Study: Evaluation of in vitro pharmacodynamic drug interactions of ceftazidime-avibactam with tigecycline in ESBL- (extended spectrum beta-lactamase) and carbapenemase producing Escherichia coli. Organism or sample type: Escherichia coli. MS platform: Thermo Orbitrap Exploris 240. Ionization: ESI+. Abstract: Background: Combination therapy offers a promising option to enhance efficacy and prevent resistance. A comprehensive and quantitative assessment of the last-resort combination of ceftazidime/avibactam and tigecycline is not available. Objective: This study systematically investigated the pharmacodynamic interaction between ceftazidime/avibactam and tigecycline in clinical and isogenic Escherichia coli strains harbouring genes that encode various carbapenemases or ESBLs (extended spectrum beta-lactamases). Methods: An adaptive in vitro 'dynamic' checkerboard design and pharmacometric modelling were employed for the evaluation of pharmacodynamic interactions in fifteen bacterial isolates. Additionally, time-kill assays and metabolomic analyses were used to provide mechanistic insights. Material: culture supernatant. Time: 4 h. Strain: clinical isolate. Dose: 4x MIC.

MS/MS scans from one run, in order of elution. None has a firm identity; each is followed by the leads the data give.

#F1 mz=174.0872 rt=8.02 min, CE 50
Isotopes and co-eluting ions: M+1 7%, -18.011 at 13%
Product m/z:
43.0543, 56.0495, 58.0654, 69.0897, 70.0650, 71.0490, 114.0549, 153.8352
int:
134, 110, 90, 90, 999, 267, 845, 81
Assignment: Tentatively 2-oxoarginine, N=C(N)NCCCC(=O)C(=O)O (C6H11N3O3, [M+H]+). Likely class: Carboxylic acids and derivatives. (p = 0.68).
Structure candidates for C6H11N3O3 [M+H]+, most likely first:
  2-oxoarginine, N=C(N)NCCCC(=O)C(=O)O, p=0.68
  none of these, p=0.32
Assigned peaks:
  43.0543: C3H7+ (C3H5N3O3 lost)
  56.0495: C3H6N+ (C3H6N2O3 lost)
  58.0654: C3H8N+ (C3H4N2O3 lost)
  70.0650: C4H8N+ (C2H4N2O3 lost)
  71.0490: C4H7O+ (C2H5N3O2 lost)
  114.0549: C5H8NO2+ (CH4N2O lost)

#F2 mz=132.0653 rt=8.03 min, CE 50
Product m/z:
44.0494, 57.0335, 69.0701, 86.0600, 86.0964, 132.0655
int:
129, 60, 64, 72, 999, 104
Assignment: Composition C5H10NO3+; not identified further. Some main peaks are unassigned, so the spectrum may be mixed. The spectrum may be mixed.

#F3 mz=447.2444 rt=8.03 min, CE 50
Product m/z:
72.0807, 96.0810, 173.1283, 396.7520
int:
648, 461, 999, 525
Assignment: Likely formula C19H34N4O8 ([M+H]+, ion C19H35N4O8+). This scan alone may not settle the call. (p = 0.93).
Assigned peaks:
  72.0807: C4H10N+
  96.0810: C6H10N+
  173.1283: C8H17N2O2+

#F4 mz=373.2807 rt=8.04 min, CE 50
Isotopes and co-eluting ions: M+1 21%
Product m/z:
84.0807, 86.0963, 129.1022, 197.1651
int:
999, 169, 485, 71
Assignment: Tentatively Leu-Lys-Leu, CC(C)CC(N)C(=O)NC(CCCCN)C(=O)NC(CC(C)C)C(=O)O or a related isomer (C18H36N4O4, [M+H]+). Likely class: Polypeptides. (p = 0.53).
Assigned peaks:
  84.0807: C5H10N+
  86.0963: C5H12N+
  129.1022: C6H13N2O+
  197.1651: C11H21N2O+ (C7H16N2O3 lost)

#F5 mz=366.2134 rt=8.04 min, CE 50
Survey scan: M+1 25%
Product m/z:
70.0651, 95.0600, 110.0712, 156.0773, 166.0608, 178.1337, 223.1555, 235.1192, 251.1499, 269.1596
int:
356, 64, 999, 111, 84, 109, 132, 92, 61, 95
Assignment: Tentatively CCC(C)C(NC(=O)C(Cc1cnc[nH]1)NC(=O)C1CCCN1)C(=O)O or a related isomer (C17H27N5O4, [M+H]+). Likely class: Carboxylic acids and derivatives. (p = 0.51).
Structure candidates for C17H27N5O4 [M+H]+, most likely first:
  CC(C)CC(NC(=O)C(Cc1cnc[nH]1)NC(=O)C1CCCN1)C(=O)O, p=0.29
  CCC(C)C(NC(=O)C(Cc1cnc[nH]1)NC(=O)C1CCCN1)C(=O)O, p=0.14
  none of these, p=0.57
Assigned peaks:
  70.0651: C4H8N+
  95.0600: C5H7N2+
  110.0712: C5H8N3+
  156.0773: C6H10N3O2+
  166.0608: C7H8N3O2+
  178.1337: C10H16N3+ (C7H12N2O4 lost)
  223.1555: C11H19N4O+ (C6H9NO3 lost)
  235.1192: C11H15N4O2+ (C6H13NO2 lost)
  251.1499: C12H19N4O2+ (C5H9NO2 lost)

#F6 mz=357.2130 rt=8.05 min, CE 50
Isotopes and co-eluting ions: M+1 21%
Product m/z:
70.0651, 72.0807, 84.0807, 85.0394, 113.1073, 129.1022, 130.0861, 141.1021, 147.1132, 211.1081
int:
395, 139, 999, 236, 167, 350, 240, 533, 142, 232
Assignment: Likely formula C16H28N4O5 ([M+H]+, ion C16H29N4O5+). (p = 0.73).
Structure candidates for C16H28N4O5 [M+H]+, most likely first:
  PyroGlu-Val-Lys, CC(C)C(NC(=O)C1CCC(=O)N1)C(=O)NC(CCCCN)C(=O)O, p=0.26
  none of these, p=0.74
Assigned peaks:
  70.0651: C4H8N+
  72.0807: C4H10N+
  84.0807: C5H10N+
  85.0394: C3H5N2O+
  113.1073: C6H13N2+
  129.1022: C6H13N2O+
  130.0861: C6H12NO2+
  141.1021: C7H13N2O+
  147.1132: C6H15N2O2+
  211.1081: C10H15N2O3+ (C6H14N2O2 lost)

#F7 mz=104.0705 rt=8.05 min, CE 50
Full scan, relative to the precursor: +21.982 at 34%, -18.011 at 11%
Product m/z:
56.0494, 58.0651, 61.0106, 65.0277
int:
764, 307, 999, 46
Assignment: Likely formula C4H9NO2 ([M+H]+, ion C4H10NO2+). (p = 0.85).
Structure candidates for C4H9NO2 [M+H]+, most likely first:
  (3-aminooxetan-3-yl)methanol, NC1(CO)COC1, p=0.11
  none of these, p=0.89
Assigned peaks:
  56.0494: C3H6N+ (CH4O2 lost)
  58.0651: C3H8N+ (CH2O2 lost)

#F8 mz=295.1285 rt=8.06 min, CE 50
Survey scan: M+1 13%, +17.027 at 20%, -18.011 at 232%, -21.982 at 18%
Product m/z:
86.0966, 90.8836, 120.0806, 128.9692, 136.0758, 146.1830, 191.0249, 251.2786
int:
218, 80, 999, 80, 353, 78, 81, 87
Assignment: Best ion formula, uncertain: C14H19N2O5+. Likely class: Carboxylic acids and derivatives. (p = 0.73).
Assigned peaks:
  86.0966: C5H12N+
  120.0806: C8H10N+ (C6H9NO5 lost)
  136.0758: C8H10NO+ (C6H9NO4 lost)

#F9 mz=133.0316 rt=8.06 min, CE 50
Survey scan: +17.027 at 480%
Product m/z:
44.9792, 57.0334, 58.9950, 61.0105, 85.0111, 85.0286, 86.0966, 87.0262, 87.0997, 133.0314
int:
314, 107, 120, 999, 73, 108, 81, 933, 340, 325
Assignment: Likely formula C5H8O2S ([M+H]+, ion C5H9O2S+). (p = 0.73).
Structure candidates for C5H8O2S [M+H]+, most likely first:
  3-methylsulfanyloxolan-2-one, CSC1CCOC1=O, p=0.19
  none of these, p=0.81
Assigned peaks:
  44.9792: CHS+ (C4H8O2 lost)
  57.0334: C3H5O+ (C2H4OS lost)
  58.9950: C2H3S+ (C3H6O2 lost)
  61.0105: C2H5S+ (C3H4O2 lost)
  85.0111: C4H5S+ (CH4O2 lost)
  85.0286: C4H5O2+ (CH4S lost)
  87.0262: C4H7S+ (CH2O2 lost)
  133.0314: precursor

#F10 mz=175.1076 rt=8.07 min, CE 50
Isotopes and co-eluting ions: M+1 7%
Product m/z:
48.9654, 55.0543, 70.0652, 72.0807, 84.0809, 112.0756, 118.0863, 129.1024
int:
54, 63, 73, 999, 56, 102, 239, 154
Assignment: Tentatively Gly-Val, CC(C)C(NC(=O)CN)C(=O)O or a related isomer (C7H14N2O3, [M+H]+). Likely class: Carboxylic acids and derivatives. (p = 0.57).
Structure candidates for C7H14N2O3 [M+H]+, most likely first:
  Gly-Val, CC(C)C(NC(=O)CN)C(=O)O, p=0.57
  Glycylnorvaline, CCCC(NC(=O)CN)C(=O)O, p=0.04
  none of these, p=0.39
Assigned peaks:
  55.0543: C4H7+ (C3H8N2O3 lost)
  70.0652: C4H8N+ (C3H7NO3 lost)
  72.0807: C4H10N+ (C3H5NO3 lost)
  84.0809: C5H10N+ (C2H5NO3 lost)
  112.0756: C6H10NO+ (CH5NO2 lost)
  118.0863: C5H12NO2+ (C2H3NO lost)
  129.1024: C6H13N2O+ (CH2O2 lost)

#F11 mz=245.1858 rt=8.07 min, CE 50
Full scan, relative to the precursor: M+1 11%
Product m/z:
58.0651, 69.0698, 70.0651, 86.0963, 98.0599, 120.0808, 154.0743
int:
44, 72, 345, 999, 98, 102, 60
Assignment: Tentatively H-Leu-Ile-OH, CCC(C)C(NC(=O)C(N)CC(C)C)C(=O)O or a related isomer (C12H24N2O3, [M+H]+). Likely class: Carboxylic acids and derivatives. (p = 0.56).
Assigned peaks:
  58.0651: C3H8N+ (C9H17NO3 lost)
  69.0698: C5H9+ (C7H16N2O3 lost)
  70.0651: C4H8N+ (C8H17NO3 lost)
  86.0963: C5H12N+ (C7H13NO3 lost)
  98.0599: C5H8NO+ (C7H17NO2 lost)
  120.0808: C8H10N+ (C4H15NO3 lost)

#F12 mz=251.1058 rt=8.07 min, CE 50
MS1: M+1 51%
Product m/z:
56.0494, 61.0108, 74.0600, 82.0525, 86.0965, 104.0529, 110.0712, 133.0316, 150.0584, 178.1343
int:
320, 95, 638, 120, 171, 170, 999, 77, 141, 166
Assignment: Fragments with one fitting formula: 110.0712 C5H8N3+, 86.0965 C5H12N+, 74.0600 C3H8NO+, 56.0494 C3H6N+. Formula: undetermined. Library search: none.

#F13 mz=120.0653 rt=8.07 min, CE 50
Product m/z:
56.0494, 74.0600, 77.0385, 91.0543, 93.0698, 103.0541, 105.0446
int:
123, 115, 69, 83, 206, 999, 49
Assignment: Composition C4H10NO3+; not identified further. The spectrum may be mixed.

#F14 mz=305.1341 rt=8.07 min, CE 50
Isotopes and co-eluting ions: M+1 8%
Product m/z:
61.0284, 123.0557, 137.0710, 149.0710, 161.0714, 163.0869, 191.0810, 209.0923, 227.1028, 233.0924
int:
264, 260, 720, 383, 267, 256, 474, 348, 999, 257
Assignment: [M+H]+ of C12H20N2O7; probably Deoxyfructosazine, OCC(O)C(O)Cc1cnc(C(O)C(O)C(O)CO)cn1 or a near isomer. Likely class: Diazines. (p = 0.77).
Structure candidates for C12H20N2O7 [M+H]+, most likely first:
  Deoxyfructosazine, OCC(O)C(O)Cc1cnc(C(O)C(O)C(O)CO)cn1, p=0.30
  OCC(O)C(O)Cc1cncc(C(O)C(O)C(O)CO)n1, p=0.11
  none of these, p=0.59
Assigned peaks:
  61.0284: C2H5O2+
  123.0557: C6H7N2O+ (C6H14O6 lost)
  137.0710: C7H9N2O+ (C5H12O6 lost)
  149.0710: C8H9N2O+ (C4H12O6 lost)
  161.0714: C9H9N2O+ (C3H12O6 lost)
  163.0869: C9H11N2O+ (C3H10O6 lost)
  191.0810: C10H11N2O2+ (C2H10O5 lost)
  209.0923: C10H13N2O3+ (C2H8O4 lost)
  227.1028: C10H15N2O4+ (C2H6O3 lost)
  233.0924: C12H13N2O3+ (H8O4 lost)

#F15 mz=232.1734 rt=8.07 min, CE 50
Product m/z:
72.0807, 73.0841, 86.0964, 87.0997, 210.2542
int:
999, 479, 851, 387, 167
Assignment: Tentatively ValylIsoleucine, CCC(C)C(NC(=O)C(N)C(C)C)C(=O)O or a related isomer (C11H22N2O3, [M+H]+). Likely class: Carboxylic acids and derivatives. The selected precursor is its M+1 isotope peak. (p = 0.51)
